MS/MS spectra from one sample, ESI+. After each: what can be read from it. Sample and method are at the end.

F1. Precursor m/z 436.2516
> 81.0702(10) = C6H9+
> 95.0857(11) = C7H11+
> 107.0858(11) = C8H11+
> 121.1013(16) = C9H13+
> 122.0272(87) = C3H8NO2S+
> 125.0962(10) = C8H13O+
> 133.1014(9) = C10H13+
> 145.1013(17) = C11H13+
> 147.1169(13) = C11H15+
> 149.1328(10) = C11H17+
> 157.1014(11) = C12H13+
> 159.1171(29) = C12H15+
> 161.1328(31) = C12H17+
> 171.1165(12) = C13H15+
> 185.1324(12) = C14H17+
> 197.1328(10) = C15H17+
> 211.1486(10) = C16H19+
> 223.1486(22) = C17H19+
> 253.1953(16) = C19H25+
> 279.2105(71) = C21H27+
> 280.2137(15)
> 297.2209(100) = C21H29O+
> 298.2242(25)
> 315.2319(80) = C21H31O2+
> 316.2352(17)
> 419.2254(44) = C24H35O4S+ (NH3 lost)
> 420.2286(15)
> 436.2512(46) = C24H38NO4S+ (precursor)
[M+H]+ of C24H37NO4S; best candidate, uncertain: CC(=O)C1C(SCC(N)C(=O)O)CC2C3CC=C4CC(O)CCC4(C)C3CCC21C. Estimated probability 0.54. It comes off at 2.9 min.
Ranked candidates for C24H37NO4S [M+H]+: CC(=O)C1C(SCC(N)C(=O)O)CC2C3CC=C4CC(O)CCC4(C)C3CCC21C (0.54) | something else (0.46)

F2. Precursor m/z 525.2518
> 81.0701(19) = C6H9+
> 93.0700(5) = C7H9+
> 95.0857(5) = C7H11+
> 105.0699(6) = C8H9+
> 107.0857(7) = C8H11+
> 109.0650(5) = C7H9O+
> 109.1013(5) = C8H13+
> 119.0857(5) = C9H11+
> 121.1013(6) = C9H13+
> 127.0755(5) = C7H11O2+
> 131.0856(7) = C10H11+
> 133.1013(18) = C10H13+
> 135.1170(7) = C10H15+
> 145.1014(32) = C11H13+
> 146.1048(3)
> 147.1170(18) = C11H15+
> 149.1328(4) = C11H17+
> 157.1013(4)
> 159.1171(22) = C12H15+
> 161.1327(7) = C12H17+
> 173.1327(6) = C13H17+
> 199.1484(6) = C15H19+
> 213.1638(4) = C16H21+
> 253.1950(4) = C19H25+
> 255.2108(100) = C19H27+
> 256.2142(18)
> 381.1734(5) = C20H29O5S+
> 391.2624(4)
Tentative composition C27H41O8S+. Estimated probability 0.54. It comes off at 2.9 min.

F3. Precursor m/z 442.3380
> 57.0341(7) = C3H5O+
> 59.0497(100) = C3H7O+
> 60.0530(3)
> 115.0756(3)
> 117.0912(38) = C6H13O2+
> 118.0943(2)
> 175.1332(14) = C9H19O3+
> 233.1752(4) = C12H25O4+
> 425.3112(3)
[M+NH4]+ of C21H44O8, probably PPG (7), CC(O)COC(C)COC(C)COC(C)COC(C)COC(C)COC(C)CO. Class: Organooxygen compounds. Estimated probability 0.86. It comes off at 2.9 min.
Ranked candidates for C21H44O8 [M+NH4]+: PPG (7), CC(O)COC(C)COC(C)COC(C)COC(C)COC(C)COC(C)CO (0.86) | CC(O)COCC(C)OCC(C)OCC(C)OCC(C)OCC(C)OCC(C)O (0.03) | something else (0.11)

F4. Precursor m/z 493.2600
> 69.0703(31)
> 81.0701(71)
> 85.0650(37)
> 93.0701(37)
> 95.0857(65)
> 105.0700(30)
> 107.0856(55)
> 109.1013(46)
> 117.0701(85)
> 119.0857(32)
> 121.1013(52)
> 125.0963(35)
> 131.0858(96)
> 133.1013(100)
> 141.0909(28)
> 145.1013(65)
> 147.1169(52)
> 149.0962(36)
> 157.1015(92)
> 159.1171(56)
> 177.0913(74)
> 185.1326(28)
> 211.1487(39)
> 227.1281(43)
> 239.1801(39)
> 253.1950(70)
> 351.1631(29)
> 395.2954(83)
By mass alone: 159.1171 C12H15+, 157.1015 C12H13+, 147.1169 C11H15+, 145.1013 C11H13+, 133.1013 C10H13+, 131.0858 C10H11+, 125.0963 C8H13O+, 121.1013 C9H13+, 119.0857 C9H11+, 117.0701 C9H9+, 109.1013 C8H13+, 107.0856 C8H11+, 105.0700 C8H9+, 95.0857 C7H11+, 93.0701 C7H9+, 85.0650 C5H9O+, 81.0701 C6H9+, 69.0703 C5H9+. Candidate ion formulas, none certain: C30H37O6+, score 0.50; C27H41O6S+, score 0.15. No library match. It comes off at 2.9 min.

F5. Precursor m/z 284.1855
> 67.0547(9) = C5H7+
> 71.0495(14) = C4H7O+
> 81.0701(15) = C6H9+
> 89.0599(64)
> 93.0700(12) = C7H9+
> 95.0857(17) = C7H11+
> 97.0649(9) = C6H9O+
> 99.0441(32) = C5H7O2+
> 99.0807(9) = C6H11O+
> 105.0336(28) = C7H5O+
> 105.0700(9) = C8H9+
> 107.0857(11) = C8H11+
> 109.1014(10) = C8H13+
> 121.1012(14) = C9H13+
> 123.0806(11) = C8H11O+
> 127.1119(8) = C8H15O+
> 133.0860(28)
> 133.1008(8) = C10H13+
> 139.1119(8) = C9H15O+
> 149.0599(12) = C9H9O2+
> 155.1068(12) = C9H15O2+
> 156.0114(10)
> 163.0756(100)
> 163.1120(8) = C11H15O+
> 164.0795(10)
> 239.1491(9)
> 249.1481(15) = C15H21O3+ (H2O + NH3 lost)
> 249.1860(8)
Ion C15H26NO4+, likely [M+NH4]+ of C15H22O4; structure open. Estimated probability 0.80. It comes off at 2.9 min.

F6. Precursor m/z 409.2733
> 81.0701(56) = C6H9+
> 93.0700(34) = C7H9+
> 95.0857(44) = C7H11+
> 99.0442(34) = C5H7O2+
> 101.0600(29) = C5H9O2+
> 105.0701(33) = C8H9+
> 107.0856(45) = C8H11+
> 109.1013(29) = C8H13+
> 119.0857(30) = C9H11+
> 121.1014(29) = C9H13+
> 131.0858(46) = C10H11+
> 133.1013(36) = C10H13+
> 135.1169(25) = C10H15+
> 145.1014(41) = C11H13+
> 147.1170(44) = C11H15+
> 149.0600(27) = C9H9O2+
> 149.0964(38) = C10H13O+
> 149.1327(39) = C11H17+
> 157.1015(33) = C12H13+
> 159.1171(53) = C12H15+
> 161.1328(46) = C12H17+
> 199.1484(35) = C15H19+
> 251.1798(41) = C19H23+
> 253.1954(32) = C19H25+
> 281.2259(27) = C21H29+
> 391.2672(70)
> 392.2691(26)
> 409.2735(100) = C27H37O3+ (precursor)
Tentative composition C27H37O3+. Estimated probability 0.55. It comes off at 2.9 min.

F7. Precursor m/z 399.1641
> 59.0497(9) = C3H7O+
> 81.0702(3)
> 89.0599(21) = C4H9O2+
> 95.0857(2)
> 99.0442(11) = C5H7O2+
> 101.0235(3)
> 105.0337(11) = C7H5O+
> 107.0857(2)
> 109.1014(2)
> 117.0911(3)
> 145.0497(5) = C6H9O4+
> 149.0600(100) = C9H9O2+
> 150.0633(9)
> 189.0758(3)
> 193.0861(7) = C11H13O3+
> 233.1021(5) = C10H17O6+
Tentative composition C19H27O9+. Estimated probability 0.56. It comes off at 2.9 min.

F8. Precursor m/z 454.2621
> 81.0701(9) = C6H9+
> 95.0856(10) = C7H11+
> 107.0857(9) = C8H11+
> 121.1013(14) = C9H13+
> 131.0855(10) = C10H11+
> 133.1012(9) = C10H13+
> 143.0857(9) = C11H11+
> 145.1013(15) = C11H13+
> 147.1169(17) = C11H15+
> 157.1013(13) = C12H13+
> 159.1171(21) = C12H15+
> 171.1170(17) = C13H15+
> 185.1325(11) = C14H17+
> 186.0584(22) = C8H12NO2S+
> 197.1324(12) = C15H17+
> 209.1326(9) = C16H17+
> 211.1482(15) = C16H19+
> 223.1485(16) = C17H19+
> 253.1951(100) = C19H25+
> 254.1984(22)
> 279.2104(88) = C21H27+
> 280.2139(21)
> 297.2208(80) = C21H29O+
> 298.2241(17)
> 329.1932(9) = C21H29OS+
> 400.2304(9) = C24H34NO2S+ (3 H2O lost)
> 418.2413(16) = C24H36NO3S+ (2 H2O lost)
> 436.2521(13) = C24H38NO4S+ (H2O lost)
Ion C24H40NO5S+, likely [M+H]+ of C24H39NO5S; structure open. Class: Steroids and steroid derivatives. Estimated probability 0.73. It comes off at 2.9 min.

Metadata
Organism or sample type: Homo sapiens
Acquired on: Q Exactive
Study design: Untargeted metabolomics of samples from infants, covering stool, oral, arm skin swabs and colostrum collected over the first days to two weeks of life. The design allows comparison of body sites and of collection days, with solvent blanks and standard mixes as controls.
This injection: extract: ethanol-water (9:1); material: feces; method: C18 reverse phase, positive ESI, Q Exactive; time: day 4
Keywords: SEED, untargeted metabolomics, fecal
